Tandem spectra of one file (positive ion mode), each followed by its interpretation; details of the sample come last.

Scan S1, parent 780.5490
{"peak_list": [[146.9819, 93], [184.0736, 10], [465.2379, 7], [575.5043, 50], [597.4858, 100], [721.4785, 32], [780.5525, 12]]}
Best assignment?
Likely formula C42H80NO8P ([M+Na]+, ion C42H80NNaO8P+). (p = 0.83). Eluted at 19.0 min.
Peak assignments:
146.9819 C2H5NaO4P+
465.2379 C23H39NaO6P+
575.5043 C37H67O4+
721.4785 C39H71NaO8P+ (C3H9N lost)
780.5525 precursor

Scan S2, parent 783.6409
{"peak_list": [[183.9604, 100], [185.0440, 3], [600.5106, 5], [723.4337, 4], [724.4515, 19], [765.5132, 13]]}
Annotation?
Tentative composition C45H88N2O6P+. A better scan would help confirm this. Much of the strong signal is not assigned to this ion. Eluted at 20.9 min.

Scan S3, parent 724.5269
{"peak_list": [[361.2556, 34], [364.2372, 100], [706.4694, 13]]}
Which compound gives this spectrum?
Tentatively the lipid PE 36:3 (C41H76NO8P, [M+H-H2O]+). A better scan would help confirm this. (p = 0.67). Eluted at 20.0 min.

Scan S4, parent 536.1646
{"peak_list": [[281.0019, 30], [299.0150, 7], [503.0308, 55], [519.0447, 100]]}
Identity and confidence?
Likely siloxane background ion. A better scan would help confirm this. (p = 0.93). Eluted at 18.6 min.

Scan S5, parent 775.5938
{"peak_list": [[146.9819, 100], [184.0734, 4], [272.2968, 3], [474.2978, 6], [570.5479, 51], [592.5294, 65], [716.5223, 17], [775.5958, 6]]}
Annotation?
Tentative composition C42H84N2O8P+. A better scan would help confirm this. (p = 0.80). Eluted at 19.4 min.
Peak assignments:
184.0734 C5H15NO4P+
474.2978 C24H45NO6P+
592.5294 C37H70NO4+ (C5H14NO4P lost)
716.5223 C39H75NO8P+ (C3H9N lost)
775.5958 precursor

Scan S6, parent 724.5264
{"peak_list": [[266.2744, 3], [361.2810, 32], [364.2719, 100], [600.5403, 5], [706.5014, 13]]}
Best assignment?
Tentative composition C41H75NO7P+. Eluted at 20.2 min.

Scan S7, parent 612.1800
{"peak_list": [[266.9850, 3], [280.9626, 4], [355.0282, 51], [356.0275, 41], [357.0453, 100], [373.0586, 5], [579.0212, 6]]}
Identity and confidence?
Likely siloxane background ion. A better scan would help confirm this. (p = 0.80). Eluted at 20.3 min.

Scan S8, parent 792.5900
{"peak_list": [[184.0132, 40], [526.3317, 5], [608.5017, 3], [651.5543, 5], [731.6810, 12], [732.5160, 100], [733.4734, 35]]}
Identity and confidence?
Tentative composition C46H83NO7P+. A better scan would help confirm this. Eluted at 20.0 min.

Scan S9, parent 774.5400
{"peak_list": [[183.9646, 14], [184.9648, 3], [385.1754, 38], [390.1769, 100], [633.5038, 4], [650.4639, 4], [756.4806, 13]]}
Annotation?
Ion formula C45H77NO7P+; adduct and structure open. A better scan would help confirm this. Eluted at 19.8 min.

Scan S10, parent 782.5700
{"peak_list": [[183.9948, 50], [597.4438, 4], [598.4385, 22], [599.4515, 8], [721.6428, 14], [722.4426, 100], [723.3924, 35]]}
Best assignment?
Tentative composition C44H81NO8P+. A better scan would help confirm this. Much of the strong signal is not assigned to this ion. Eluted at 19.2 min.

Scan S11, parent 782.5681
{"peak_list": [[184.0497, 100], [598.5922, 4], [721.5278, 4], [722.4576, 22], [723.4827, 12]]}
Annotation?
Tentative composition C44H81NO8P+. (p = 0.61). Eluted at 18.8 min.
Peak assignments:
598.5922 C41H76NO+ (C3H5O7P lost)

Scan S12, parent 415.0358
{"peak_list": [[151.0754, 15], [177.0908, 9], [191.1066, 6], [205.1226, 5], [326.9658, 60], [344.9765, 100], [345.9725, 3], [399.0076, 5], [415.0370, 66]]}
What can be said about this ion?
Likely inorganic or metal-containing ion. A better scan would help confirm this. (p = 0.78). Eluted at 18.5 min.

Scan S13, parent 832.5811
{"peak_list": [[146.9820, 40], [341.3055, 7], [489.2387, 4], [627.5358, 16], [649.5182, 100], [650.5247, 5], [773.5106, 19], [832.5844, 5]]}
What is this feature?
Tentatively the lipid PC 38:4 (C46H84NO8P, [M+Na]+). (p = 0.50). Eluted at 20.5 min.
Peak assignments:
146.9820 C2H5NaO4P+
341.3055 C21H41O3+
489.2387 C25H39NaO6P+
627.5358 C41H71O4+
773.5106 C43H75NaO8P+ (C3H9N lost)
832.5844 precursor

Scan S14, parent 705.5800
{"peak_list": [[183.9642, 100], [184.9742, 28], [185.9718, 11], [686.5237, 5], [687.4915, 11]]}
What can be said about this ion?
Tentative composition C40H82O7P+. A better scan would help confirm this. Eluted at 18.3 min.

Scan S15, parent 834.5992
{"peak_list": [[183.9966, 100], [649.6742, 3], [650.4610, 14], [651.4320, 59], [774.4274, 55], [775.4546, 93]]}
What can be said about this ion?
Tentative composition C48H85NO8P+. A better scan would help confirm this. Much of the strong signal is not assigned to this ion. Eluted at 19.9 min.

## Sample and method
Mass spectrometer: LTQ Velos ETD
Study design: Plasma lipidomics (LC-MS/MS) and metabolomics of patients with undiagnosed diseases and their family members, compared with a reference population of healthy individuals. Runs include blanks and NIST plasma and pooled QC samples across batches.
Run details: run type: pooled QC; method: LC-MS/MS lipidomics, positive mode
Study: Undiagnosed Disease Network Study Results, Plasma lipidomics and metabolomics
